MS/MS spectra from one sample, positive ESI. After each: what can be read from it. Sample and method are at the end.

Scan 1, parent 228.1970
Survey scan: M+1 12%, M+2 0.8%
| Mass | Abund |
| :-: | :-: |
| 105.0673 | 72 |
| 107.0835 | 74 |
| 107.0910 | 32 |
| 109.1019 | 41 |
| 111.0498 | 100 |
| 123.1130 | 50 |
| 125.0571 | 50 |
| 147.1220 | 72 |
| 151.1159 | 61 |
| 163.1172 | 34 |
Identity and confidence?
Ion formula probably C13H26NO2+. A better scan would help confirm this. Much of the strong signal is not assigned to this ion. tR 0.5 min. CE 20.

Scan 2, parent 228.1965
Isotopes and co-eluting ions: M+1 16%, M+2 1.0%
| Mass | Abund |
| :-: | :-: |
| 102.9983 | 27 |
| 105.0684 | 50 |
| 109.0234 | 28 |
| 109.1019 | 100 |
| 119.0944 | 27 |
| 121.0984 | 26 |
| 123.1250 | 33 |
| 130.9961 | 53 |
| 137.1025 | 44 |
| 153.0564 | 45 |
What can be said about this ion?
Ion formula probably C13H26NO2+. A better scan would help confirm this. Much of the strong signal is not assigned to this ion. tR 0.5 min. CE 20.

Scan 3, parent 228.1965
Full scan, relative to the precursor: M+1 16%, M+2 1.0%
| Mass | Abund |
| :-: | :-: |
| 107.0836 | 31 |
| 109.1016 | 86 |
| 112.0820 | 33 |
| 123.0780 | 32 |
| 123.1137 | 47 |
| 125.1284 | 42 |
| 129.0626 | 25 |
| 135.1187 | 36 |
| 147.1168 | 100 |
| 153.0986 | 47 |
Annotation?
Ion formula probably C13H26NO2+. A better scan would help confirm this. Much of the strong signal is not assigned to this ion. tR 0.5 min. CE 20.

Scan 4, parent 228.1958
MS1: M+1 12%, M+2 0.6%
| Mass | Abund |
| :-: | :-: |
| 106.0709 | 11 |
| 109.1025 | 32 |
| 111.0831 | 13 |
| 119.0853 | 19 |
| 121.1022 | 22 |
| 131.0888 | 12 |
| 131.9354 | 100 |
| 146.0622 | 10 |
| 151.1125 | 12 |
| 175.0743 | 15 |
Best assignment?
Ion formula probably C13H26NO2+. Much of the strong signal is not assigned to this ion. tR 0.5 min. CE 20.

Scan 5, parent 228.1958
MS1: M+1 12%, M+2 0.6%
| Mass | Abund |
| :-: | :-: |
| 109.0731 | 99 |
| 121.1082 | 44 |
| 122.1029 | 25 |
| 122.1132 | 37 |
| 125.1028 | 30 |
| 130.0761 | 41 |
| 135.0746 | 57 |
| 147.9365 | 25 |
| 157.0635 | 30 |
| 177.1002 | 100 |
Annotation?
Ion formula probably C13H26NO2+. Much of the strong signal is not assigned to this ion. tR 0.5 min. CE 20.

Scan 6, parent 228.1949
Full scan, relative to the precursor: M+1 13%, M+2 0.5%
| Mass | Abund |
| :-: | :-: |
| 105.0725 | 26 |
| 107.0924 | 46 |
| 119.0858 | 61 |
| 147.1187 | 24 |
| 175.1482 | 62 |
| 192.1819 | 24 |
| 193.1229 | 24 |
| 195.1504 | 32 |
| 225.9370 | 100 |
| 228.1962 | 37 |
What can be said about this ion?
Ion formula probably C13H26NO2+. A better scan would help confirm this. Much of the strong signal is not assigned to this ion. tR 0.5 min. CE 20.

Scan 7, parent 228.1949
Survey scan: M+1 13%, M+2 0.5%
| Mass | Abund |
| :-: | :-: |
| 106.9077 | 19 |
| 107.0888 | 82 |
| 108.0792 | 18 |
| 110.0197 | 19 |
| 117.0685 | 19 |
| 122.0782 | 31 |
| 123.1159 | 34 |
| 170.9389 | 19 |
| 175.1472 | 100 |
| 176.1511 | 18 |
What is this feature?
Ion formula probably C13H26NO2+. Much of the strong signal is not assigned to this ion. tR 0.5 min. CE 20.

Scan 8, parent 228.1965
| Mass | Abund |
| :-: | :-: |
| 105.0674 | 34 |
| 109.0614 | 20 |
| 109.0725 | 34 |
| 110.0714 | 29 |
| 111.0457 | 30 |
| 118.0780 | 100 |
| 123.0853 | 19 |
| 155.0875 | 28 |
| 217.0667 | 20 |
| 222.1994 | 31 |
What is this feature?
Ion formula probably C13H26NO2+. A better scan would help confirm this. Much of the strong signal is not assigned to this ion. tR 0.5 min. CE 20.

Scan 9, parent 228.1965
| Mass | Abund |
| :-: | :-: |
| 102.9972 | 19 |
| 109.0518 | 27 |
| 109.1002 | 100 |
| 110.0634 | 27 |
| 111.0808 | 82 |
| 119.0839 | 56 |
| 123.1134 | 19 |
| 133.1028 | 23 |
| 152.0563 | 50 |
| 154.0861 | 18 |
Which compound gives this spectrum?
Ion formula probably C13H26NO2+. A better scan would help confirm this. Much of the strong signal is not assigned to this ion. tR 0.5 min. CE 20.

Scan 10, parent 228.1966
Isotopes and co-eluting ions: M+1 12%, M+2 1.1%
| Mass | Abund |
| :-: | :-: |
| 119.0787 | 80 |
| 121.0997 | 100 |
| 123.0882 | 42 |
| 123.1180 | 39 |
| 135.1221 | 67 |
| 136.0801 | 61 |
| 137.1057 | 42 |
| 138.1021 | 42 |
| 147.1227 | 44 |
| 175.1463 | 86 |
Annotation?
Ion formula probably C13H26NO2+. A better scan would help confirm this. Much of the strong signal is not assigned to this ion. tR 0.5 min. CE 20.

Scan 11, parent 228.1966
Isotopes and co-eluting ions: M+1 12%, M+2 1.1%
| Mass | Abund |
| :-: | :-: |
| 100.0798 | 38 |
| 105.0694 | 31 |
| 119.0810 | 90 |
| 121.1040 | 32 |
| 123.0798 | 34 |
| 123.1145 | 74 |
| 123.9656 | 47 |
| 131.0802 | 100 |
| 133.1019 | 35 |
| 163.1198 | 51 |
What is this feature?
Ion formula probably C13H26NO2+. A better scan would help confirm this. Much of the strong signal is not assigned to this ion. tR 0.5 min. CE 20.

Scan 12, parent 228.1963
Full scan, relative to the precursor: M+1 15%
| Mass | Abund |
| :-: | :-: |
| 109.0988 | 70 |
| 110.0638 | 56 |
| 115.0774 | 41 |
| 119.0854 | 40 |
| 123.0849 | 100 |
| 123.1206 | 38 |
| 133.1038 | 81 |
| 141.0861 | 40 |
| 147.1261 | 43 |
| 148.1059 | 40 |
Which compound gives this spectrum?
Ion formula probably C13H26NO2+. A better scan would help confirm this. Much of the strong signal is not assigned to this ion. tR 0.5 min. CE 20.

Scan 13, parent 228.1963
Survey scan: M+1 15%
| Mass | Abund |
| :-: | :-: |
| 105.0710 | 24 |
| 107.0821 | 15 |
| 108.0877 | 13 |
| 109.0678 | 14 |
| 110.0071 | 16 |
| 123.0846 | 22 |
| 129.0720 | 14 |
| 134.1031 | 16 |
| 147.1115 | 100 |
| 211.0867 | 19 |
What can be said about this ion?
Ion formula probably C13H26NO2+. A better scan would help confirm this. Much of the strong signal is not assigned to this ion. tR 0.5 min. CE 20.

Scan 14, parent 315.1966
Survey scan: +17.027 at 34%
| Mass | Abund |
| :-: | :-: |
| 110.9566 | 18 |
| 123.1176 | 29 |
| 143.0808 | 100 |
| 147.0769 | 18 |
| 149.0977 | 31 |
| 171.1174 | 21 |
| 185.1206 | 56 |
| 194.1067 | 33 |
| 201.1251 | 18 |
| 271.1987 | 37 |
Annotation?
Ion formula probably C20H27O3+. A better scan would help confirm this. Much of the strong signal is not assigned to this ion. tR 0.7 min. CE 20.

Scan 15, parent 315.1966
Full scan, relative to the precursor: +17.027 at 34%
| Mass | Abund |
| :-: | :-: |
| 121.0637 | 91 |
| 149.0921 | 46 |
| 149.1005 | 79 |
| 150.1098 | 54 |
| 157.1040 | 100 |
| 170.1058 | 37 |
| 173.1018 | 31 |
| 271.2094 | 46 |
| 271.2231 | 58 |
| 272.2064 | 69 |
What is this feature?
Ion formula probably C20H27O3+. A better scan would help confirm this. Much of the strong signal is not assigned to this ion. tR 0.7 min. CE 20.

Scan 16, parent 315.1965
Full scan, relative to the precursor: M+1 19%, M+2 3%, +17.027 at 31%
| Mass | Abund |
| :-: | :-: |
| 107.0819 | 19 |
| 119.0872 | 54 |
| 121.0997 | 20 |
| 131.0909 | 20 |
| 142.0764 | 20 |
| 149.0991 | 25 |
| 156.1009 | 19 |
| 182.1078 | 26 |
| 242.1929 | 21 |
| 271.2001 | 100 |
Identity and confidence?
Ion formula probably C20H27O3+. A better scan would help confirm this. Much of the strong signal is not assigned to this ion. tR 0.8 min. CE 20.

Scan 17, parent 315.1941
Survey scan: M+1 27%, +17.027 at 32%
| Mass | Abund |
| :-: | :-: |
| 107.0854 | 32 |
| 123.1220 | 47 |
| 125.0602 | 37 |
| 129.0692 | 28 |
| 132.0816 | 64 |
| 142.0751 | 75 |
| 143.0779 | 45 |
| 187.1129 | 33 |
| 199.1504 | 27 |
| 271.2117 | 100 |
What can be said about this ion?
Ion formula probably C20H27O3+. Much of the strong signal is not assigned to this ion. tR 0.8 min. CE 20.

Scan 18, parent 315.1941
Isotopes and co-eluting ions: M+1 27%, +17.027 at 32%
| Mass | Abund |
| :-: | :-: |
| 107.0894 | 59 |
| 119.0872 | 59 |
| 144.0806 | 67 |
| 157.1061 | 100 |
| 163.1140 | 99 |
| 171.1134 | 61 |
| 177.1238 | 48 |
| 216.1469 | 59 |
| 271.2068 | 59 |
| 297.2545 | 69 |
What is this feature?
Ion formula probably C20H27O3+. Much of the strong signal is not assigned to this ion. tR 0.8 min. CE 20.

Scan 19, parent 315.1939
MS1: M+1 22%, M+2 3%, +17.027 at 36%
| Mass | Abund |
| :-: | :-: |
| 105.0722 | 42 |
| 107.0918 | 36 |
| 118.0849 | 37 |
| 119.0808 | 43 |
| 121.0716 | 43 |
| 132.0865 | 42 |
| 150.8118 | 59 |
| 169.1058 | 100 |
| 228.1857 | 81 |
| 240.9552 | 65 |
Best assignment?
Ion formula probably C20H27O3+. Much of the strong signal is not assigned to this ion. tR 0.8 min. CE 20.

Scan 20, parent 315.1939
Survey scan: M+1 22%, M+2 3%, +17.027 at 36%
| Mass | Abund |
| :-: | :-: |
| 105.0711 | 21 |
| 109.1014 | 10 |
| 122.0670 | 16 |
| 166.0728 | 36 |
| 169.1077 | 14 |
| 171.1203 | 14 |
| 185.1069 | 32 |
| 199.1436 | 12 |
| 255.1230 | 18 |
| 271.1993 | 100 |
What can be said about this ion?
Ion formula probably C20H27O3+. A better scan would help confirm this. Much of the strong signal is not assigned to this ion. tR 0.8 min. CE 20.

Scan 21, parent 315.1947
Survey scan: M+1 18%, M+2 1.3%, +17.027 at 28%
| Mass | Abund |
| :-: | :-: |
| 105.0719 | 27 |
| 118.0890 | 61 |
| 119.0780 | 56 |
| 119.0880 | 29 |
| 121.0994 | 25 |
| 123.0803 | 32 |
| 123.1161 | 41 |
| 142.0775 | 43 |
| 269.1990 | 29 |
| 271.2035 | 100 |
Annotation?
Ion formula probably C20H27O3+. Much of the strong signal is not assigned to this ion. tR 0.8 min. CE 20.

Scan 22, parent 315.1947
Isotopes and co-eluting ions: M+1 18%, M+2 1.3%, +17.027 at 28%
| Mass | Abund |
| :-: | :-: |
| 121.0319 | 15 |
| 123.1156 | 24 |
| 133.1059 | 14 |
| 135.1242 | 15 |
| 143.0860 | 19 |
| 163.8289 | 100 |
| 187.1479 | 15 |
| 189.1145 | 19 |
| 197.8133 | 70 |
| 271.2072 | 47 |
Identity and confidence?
Ion formula probably C20H27O3+. Much of the strong signal is not assigned to this ion. tR 0.8 min. CE 20.

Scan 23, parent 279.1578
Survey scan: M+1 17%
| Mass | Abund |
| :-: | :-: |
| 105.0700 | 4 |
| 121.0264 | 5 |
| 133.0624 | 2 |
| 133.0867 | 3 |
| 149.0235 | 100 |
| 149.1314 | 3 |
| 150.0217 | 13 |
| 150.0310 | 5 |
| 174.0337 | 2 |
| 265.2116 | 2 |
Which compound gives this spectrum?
[M+H]+ of C16H22O4; a weak lead is Dibutyl phthalate, CCCCOC(=O)c1ccccc1C(=O)OCCCC or something close to it. Likely class: Benzene and substituted derivatives. Confidence 0.52. tR 1.3 min. CE 20.
Annotated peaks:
105.0700: C8H9+
149.0235: C8H5O3+
Structure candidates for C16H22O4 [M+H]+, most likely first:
Dibutyl phthalate, CCCCOC(=O)c1ccccc1C(=O)OCCCC (52%)
Diisobutyl phthalate, CC(C)COC(=O)c1ccccc1C(=O)OCC(C)C (15%)
MEHP, CCCCC(CC)COC(=O)c1ccccc1C(=O)O (3%)
not listed (30%)

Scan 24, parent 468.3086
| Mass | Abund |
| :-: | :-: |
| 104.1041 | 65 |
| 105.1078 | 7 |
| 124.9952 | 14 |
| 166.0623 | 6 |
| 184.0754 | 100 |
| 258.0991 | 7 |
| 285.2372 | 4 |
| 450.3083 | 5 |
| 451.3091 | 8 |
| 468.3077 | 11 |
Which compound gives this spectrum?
Ion formula C22H47NO7P+; adduct and structure open. Likely class: Glycerophospholipids. A better scan would help confirm this. Confidence 0.97. tR 1.3 min. CE 20.
Annotated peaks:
166.0623: C5H13NO3P+
184.0754: C12H10NO+
468.3077: precursor

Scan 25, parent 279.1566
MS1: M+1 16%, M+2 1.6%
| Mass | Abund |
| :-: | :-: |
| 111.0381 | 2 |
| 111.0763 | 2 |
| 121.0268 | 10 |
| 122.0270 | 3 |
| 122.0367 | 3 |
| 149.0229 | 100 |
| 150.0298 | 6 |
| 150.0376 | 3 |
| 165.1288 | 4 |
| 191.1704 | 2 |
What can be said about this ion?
C16H23O4+; most likely C16H22O4 as [M+H]+. No structure assigned. Likely class: Benzene and substituted derivatives. A better scan would help confirm this. Confidence 0.76. tR 1.3 min. CE 20.
Annotated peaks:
149.0229: C8H5O3+
Structure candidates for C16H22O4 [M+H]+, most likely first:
Dibutyl phthalate, CCCCOC(=O)c1ccccc1C(=O)OCCCC (20%)
Diisobutyl phthalate, CC(C)COC(=O)c1ccccc1C(=O)OCC(C)C (8%)
Octyl hydrogen phthalate, CCCCCCCCOC(=O)c1ccccc1C(=O)O (8%)
Butyl isobutyl phthalate, CCCCOC(=O)c1ccccc1C(=O)OCC(C)C (4%)
not listed (60%)

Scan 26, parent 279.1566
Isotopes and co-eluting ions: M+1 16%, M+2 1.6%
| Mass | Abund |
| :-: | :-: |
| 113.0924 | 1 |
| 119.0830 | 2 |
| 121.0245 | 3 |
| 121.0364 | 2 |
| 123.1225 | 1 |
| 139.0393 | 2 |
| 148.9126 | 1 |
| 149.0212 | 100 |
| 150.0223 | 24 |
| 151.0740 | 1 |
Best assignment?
Ion formula C16H23O4+; adduct and structure open. A better scan would help confirm this. Much of the strong signal is not assigned to this ion. tR 1.3 min. CE 20.

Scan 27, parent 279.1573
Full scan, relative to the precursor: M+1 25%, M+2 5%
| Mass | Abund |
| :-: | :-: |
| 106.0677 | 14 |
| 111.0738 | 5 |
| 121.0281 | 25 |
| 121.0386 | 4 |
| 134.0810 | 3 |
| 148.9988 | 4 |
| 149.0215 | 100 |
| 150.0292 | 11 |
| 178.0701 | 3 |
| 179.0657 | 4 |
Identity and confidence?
Ion formula probably C16H23O4+. Much of the strong signal is not assigned to this ion. tR 1.3 min. CE 20.

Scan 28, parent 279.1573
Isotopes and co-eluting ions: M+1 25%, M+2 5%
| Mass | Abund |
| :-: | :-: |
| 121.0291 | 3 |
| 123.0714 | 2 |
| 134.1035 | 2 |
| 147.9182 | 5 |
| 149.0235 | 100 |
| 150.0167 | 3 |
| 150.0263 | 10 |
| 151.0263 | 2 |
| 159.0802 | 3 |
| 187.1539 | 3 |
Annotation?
[M+H]+ of C16H22O4; a weak lead is Dibutyl phthalate, CCCCOC(=O)c1ccccc1C(=O)OCCCC or something close to it. Likely class: Benzene and substituted derivatives. A better scan would help confirm this. Confidence 0.52. tR 1.3 min. CE 20.
Annotated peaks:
149.0235: C8H5O3+
Structure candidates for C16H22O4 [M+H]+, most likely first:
Octyl hydrogen phthalate, CCCCCCCCOC(=O)c1ccccc1C(=O)O (14%)
Butyl isobutyl phthalate, CCCCOC(=O)c1ccccc1C(=O)OCC(C)C (13%)
Dibutyl phthalate, CCCCOC(=O)c1ccccc1C(=O)OCCCC (9%)
not listed (64%)

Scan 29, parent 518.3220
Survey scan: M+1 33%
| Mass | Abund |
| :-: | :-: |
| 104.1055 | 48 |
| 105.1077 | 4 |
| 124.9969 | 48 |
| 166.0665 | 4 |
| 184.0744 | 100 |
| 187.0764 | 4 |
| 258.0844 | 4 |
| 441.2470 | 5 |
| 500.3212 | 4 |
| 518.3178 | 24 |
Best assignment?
C26H49NO7P+; most likely C26H48NO7P as [M+H]+. No structure assigned. Likely class: Glycerophospholipids. A better scan would help confirm this. Confidence 0.90. tR 1.4 min. CE 20.
Annotated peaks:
184.0744: C5H15NO4P+

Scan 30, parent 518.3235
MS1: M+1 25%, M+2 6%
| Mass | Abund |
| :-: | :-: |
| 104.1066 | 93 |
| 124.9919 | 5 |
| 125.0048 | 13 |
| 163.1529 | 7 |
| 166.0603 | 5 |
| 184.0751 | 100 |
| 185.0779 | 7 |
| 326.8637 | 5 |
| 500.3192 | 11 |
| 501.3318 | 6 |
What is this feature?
C26H49NO7P+; most likely C26H48NO7P as [M+H]+. No structure assigned. Likely class: Glycerophospholipids. Confidence 0.87. tR 1.4 min. CE 20.
Annotated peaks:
104.1066: C5H14NO+
184.0751: C12H10NO+

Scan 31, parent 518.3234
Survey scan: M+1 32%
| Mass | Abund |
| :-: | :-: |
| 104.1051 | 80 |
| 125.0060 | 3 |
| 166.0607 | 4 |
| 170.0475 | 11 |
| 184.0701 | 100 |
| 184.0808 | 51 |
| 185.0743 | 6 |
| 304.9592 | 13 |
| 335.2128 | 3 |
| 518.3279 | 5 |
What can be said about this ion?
Ion formula C26H49NO7P+; adduct and structure open. tR 1.4 min. CE 20.

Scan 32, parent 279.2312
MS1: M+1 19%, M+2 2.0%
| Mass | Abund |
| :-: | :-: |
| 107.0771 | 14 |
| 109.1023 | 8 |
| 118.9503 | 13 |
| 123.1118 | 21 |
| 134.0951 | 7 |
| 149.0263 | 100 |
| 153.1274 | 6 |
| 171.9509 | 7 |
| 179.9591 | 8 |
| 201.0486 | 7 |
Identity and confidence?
Ion formula probably C18H31O2+. A better scan would help confirm this. Much of the strong signal is not assigned to this ion. tR 1.5 min. CE 20.

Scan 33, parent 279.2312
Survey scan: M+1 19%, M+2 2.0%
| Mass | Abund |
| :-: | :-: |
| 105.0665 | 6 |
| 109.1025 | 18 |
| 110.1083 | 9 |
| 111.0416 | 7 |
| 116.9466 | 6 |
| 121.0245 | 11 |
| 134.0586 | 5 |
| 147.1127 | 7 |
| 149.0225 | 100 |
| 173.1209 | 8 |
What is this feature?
Ion formula probably C18H31O2+. A better scan would help confirm this. Much of the strong signal is not assigned to this ion. tR 1.5 min. CE 20.

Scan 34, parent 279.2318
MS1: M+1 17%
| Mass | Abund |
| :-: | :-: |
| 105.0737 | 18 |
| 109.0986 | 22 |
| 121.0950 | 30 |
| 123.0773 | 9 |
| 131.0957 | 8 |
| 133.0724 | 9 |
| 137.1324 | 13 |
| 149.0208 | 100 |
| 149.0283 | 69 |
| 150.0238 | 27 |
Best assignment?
Ion formula probably C18H31O2+. A better scan would help confirm this. Much of the strong signal is not assigned to this ion. tR 1.5 min. CE 20.

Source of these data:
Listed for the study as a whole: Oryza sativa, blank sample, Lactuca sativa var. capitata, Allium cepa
Acquired on: Waters Xevo G2 Q-Tof
Sample metadata: organism: Oryza sativa; cultivar: Tachisuzuka; tissue: caryopsis
Project: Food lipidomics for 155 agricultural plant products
